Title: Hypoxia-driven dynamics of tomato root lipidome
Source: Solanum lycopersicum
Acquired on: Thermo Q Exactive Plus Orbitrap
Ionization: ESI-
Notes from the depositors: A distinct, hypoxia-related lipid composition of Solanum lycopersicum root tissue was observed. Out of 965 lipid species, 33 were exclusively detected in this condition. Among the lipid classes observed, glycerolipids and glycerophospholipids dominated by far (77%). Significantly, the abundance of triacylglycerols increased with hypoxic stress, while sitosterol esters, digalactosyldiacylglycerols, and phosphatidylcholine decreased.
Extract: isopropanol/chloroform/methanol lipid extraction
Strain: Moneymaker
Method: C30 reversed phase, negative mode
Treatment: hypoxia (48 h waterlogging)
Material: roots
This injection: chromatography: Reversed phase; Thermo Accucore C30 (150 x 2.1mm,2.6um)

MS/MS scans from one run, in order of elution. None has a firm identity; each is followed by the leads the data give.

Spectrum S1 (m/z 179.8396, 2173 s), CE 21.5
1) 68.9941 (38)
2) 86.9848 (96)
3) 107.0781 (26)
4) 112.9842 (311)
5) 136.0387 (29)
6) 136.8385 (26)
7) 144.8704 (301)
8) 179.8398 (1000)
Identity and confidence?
Reads as inorganic or metal-containing ion. Estimated probability 0.80.

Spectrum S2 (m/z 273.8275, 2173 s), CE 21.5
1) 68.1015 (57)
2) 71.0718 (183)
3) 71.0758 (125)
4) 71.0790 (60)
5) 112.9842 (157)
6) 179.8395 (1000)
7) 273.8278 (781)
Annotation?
Reads as inorganic or metal-containing ion. Estimated probability 0.80.

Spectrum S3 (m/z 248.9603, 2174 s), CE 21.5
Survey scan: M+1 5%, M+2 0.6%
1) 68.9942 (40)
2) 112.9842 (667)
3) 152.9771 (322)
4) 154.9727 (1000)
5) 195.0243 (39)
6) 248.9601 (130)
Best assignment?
Reads as inorganic or metal-containing ion. Estimated probability 0.80.

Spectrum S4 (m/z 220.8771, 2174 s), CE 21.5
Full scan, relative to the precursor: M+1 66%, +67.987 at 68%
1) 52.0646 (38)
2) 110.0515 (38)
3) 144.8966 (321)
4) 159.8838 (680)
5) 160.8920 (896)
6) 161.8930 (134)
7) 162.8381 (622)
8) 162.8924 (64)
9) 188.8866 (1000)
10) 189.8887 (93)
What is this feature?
Reads as inorganic or metal-containing ion. Estimated probability 0.80.

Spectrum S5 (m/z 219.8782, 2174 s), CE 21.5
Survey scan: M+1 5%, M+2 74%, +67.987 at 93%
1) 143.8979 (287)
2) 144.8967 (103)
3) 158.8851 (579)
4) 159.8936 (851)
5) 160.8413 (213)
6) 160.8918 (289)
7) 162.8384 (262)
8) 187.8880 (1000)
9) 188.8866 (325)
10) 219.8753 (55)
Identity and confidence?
Reads as inorganic or metal-containing ion. Estimated probability 0.80.

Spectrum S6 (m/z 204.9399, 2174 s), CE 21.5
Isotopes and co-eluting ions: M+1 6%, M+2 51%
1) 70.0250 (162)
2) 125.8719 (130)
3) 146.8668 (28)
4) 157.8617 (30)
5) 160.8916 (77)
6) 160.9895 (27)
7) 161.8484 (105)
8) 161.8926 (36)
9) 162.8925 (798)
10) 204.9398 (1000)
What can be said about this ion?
Reads as inorganic or metal-containing ion. Estimated probability 0.80.

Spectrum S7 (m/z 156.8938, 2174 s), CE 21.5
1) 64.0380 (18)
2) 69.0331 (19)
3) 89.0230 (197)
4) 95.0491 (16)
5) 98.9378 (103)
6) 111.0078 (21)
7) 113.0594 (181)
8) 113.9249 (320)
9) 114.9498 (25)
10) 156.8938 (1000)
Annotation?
Reads as inorganic or metal-containing ion. Estimated probability 0.80. The spectrum may be mixed.

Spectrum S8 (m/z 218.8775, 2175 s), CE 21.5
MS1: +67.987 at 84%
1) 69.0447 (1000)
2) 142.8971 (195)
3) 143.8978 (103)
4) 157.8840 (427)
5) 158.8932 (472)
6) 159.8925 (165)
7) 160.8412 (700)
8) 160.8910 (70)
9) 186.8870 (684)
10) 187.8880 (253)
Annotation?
Reads as inorganic or metal-containing ion. Estimated probability 0.80.

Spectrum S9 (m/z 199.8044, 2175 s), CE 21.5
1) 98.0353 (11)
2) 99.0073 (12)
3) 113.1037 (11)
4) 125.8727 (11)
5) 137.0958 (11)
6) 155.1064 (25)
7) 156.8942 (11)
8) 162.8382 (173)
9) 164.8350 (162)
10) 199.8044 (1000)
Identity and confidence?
Reads as inorganic or metal-containing ion. Estimated probability 0.80.

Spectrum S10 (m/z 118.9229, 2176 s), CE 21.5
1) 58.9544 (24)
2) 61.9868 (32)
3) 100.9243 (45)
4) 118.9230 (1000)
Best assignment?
Reads as inorganic or metal-containing ion. This scan alone may not settle the call. Estimated probability 0.78. The spectrum may be mixed.

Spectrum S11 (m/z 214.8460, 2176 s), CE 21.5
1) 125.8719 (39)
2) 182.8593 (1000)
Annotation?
Reads as inorganic or metal-containing ion. This scan alone may not settle the call. Estimated probability 0.78. The spectrum may be mixed.

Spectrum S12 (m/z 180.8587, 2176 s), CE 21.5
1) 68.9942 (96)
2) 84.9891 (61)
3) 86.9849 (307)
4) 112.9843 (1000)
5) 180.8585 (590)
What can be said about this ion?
Reads as inorganic or metal-containing ion. Estimated probability 0.80. The spectrum may be mixed.

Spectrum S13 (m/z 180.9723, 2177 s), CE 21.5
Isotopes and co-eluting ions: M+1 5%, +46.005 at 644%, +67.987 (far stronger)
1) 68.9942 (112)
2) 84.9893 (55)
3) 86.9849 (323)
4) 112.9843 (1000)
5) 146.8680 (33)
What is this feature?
Reads as inorganic or metal-containing ion. Estimated probability 0.80.

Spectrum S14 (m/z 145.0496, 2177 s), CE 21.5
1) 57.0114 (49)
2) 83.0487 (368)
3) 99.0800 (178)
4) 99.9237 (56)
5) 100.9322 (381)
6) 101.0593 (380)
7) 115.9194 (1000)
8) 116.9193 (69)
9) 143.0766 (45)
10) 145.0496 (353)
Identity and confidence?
Reads as inorganic or metal-containing ion. This scan alone may not settle the call. Estimated probability 0.78. The spectrum may be mixed.

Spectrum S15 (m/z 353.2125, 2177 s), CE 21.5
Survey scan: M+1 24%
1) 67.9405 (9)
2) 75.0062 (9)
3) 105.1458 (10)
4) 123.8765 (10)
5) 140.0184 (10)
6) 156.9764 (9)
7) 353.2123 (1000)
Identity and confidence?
Tentative composition C23H29O3-.

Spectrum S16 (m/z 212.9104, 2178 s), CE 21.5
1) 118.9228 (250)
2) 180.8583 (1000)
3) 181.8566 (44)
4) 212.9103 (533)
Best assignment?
Reads as inorganic or metal-containing ion. Estimated probability 0.80. The spectrum may be mixed.

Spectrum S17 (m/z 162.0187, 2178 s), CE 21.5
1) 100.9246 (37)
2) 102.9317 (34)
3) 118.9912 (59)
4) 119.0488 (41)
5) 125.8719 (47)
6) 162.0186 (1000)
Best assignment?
Reads as inorganic or metal-containing ion. This scan alone may not settle the call. Estimated probability 0.78. The spectrum may be mixed.

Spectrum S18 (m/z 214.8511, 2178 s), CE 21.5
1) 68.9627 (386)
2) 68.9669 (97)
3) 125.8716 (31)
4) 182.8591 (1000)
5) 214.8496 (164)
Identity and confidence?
Reads as inorganic or metal-containing ion. Estimated probability 0.80. The spectrum may be mixed.

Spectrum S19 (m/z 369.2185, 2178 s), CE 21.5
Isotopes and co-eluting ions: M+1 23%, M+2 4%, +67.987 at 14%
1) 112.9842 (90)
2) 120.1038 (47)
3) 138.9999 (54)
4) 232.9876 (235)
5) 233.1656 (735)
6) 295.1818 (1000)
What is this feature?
Tentative formulas, best first: C22H29N2O3- (score 0.88, explains 60%). If right, neutral C22H30N2O3, [M-H]-. If C22H29N2O3-: main product ions: 295.1818 C19H23N2O-, 233.1656 C14H21N2O-, 120.1038 C5H14NO2-. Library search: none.

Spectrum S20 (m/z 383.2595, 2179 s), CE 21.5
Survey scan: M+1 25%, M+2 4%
1) 163.1115 (19)
2) 207.1387 (11) C13H19O2-
3) 337.2180 (10) C23H29O2-
4) 383.2596 (1000) C25H35O3- (precursor)
Best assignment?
Likely formula C25H36O3 ([M-H]-, ion C25H35O3-). Estimated probability 0.99.

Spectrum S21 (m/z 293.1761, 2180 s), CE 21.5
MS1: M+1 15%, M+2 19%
1) 70.0883 (211)
2) 71.0124 (52)
3) 112.9843 (168)
4) 166.8902 (84)
5) 220.1466 (91)
6) 221.1543 (562) C14H21O2-
7) 236.1052 (1000) C13H16O4-•
8) 236.1297 (34)
9) 260.8779 (682)
10) 293.1762 (483) C17H25O4- (precursor)
Best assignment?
Likely formula C17H26O4 ([M-H]-, ion C17H25O4-). This scan alone may not settle the call. Estimated probability 0.86.

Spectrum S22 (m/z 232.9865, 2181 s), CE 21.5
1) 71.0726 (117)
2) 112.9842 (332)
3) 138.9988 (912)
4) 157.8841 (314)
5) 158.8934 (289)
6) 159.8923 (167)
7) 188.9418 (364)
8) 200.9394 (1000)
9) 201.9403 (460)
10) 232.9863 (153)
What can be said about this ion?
Reads as inorganic or metal-containing ion. Estimated probability 0.80. The spectrum may be mixed.

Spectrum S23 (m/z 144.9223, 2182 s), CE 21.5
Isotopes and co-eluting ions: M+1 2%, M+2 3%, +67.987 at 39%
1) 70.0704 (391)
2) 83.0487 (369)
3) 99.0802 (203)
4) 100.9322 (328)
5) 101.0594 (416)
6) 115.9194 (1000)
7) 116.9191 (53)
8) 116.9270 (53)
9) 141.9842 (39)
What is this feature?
Reads as inorganic or metal-containing ion. Estimated probability 0.80.

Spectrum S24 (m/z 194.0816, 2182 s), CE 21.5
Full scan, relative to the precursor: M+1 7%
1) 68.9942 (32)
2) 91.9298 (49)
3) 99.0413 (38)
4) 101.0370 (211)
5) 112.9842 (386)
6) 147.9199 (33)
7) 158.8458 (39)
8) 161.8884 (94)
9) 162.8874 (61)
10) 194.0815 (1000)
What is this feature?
Reads as inorganic or metal-containing ion. This scan alone may not settle the call. Estimated probability 0.78.

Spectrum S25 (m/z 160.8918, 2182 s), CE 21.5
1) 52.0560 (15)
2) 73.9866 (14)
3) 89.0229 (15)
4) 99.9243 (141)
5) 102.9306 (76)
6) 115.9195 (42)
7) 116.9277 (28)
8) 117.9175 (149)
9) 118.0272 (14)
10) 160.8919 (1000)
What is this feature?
Reads as inorganic or metal-containing ion. Estimated probability 0.80. The spectrum may be mixed.

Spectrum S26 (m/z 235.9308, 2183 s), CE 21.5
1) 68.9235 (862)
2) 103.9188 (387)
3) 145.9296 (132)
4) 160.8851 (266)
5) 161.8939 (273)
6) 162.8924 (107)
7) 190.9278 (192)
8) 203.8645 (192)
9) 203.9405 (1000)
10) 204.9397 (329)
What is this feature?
Reads as inorganic or metal-containing ion. Estimated probability 0.80. The spectrum may be mixed.

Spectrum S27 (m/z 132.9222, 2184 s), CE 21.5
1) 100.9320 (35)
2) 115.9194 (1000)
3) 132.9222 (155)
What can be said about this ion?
Reads as inorganic or metal-containing ion. Estimated probability 0.65.

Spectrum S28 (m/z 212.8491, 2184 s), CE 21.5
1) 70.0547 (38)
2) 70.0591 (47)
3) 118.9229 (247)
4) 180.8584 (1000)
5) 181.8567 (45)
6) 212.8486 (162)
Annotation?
Reads as inorganic or metal-containing ion. Estimated probability 0.80.

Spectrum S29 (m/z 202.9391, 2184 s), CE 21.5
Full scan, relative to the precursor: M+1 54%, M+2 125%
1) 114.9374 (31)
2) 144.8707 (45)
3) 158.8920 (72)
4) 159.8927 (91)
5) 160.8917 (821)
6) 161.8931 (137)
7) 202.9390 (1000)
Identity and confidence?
Reads as inorganic or metal-containing ion. Estimated probability 0.80.

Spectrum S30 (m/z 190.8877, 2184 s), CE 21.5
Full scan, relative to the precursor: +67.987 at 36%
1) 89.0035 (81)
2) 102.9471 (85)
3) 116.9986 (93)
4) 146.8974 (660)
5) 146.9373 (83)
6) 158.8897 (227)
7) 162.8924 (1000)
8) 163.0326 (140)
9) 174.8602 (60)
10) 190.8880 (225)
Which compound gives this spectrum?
Reads as inorganic or metal-containing ion. Estimated probability 0.80.

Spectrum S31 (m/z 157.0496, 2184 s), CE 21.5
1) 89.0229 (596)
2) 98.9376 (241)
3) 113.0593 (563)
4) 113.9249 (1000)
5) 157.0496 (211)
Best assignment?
Reads as inorganic or metal-containing ion. This scan alone may not settle the call. Estimated probability 0.78. The spectrum may be mixed.

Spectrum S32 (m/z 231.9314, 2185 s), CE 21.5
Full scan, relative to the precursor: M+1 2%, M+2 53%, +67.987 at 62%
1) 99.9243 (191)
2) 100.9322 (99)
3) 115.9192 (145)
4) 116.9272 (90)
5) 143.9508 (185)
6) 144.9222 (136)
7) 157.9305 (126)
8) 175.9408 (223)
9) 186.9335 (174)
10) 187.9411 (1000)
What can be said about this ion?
Reads as inorganic or metal-containing ion. Estimated probability 0.80.

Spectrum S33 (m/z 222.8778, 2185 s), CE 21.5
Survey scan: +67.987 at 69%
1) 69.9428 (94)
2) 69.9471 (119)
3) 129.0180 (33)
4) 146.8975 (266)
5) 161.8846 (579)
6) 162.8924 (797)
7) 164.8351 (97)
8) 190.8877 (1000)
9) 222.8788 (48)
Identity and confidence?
Reads as inorganic or metal-containing ion. Estimated probability 0.80.

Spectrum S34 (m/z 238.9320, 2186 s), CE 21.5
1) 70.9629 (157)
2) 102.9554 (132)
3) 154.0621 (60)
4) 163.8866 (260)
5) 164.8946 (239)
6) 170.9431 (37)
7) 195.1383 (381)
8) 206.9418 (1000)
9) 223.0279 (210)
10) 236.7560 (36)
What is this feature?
Reads as inorganic or metal-containing ion. Estimated probability 0.80. The spectrum may be mixed.
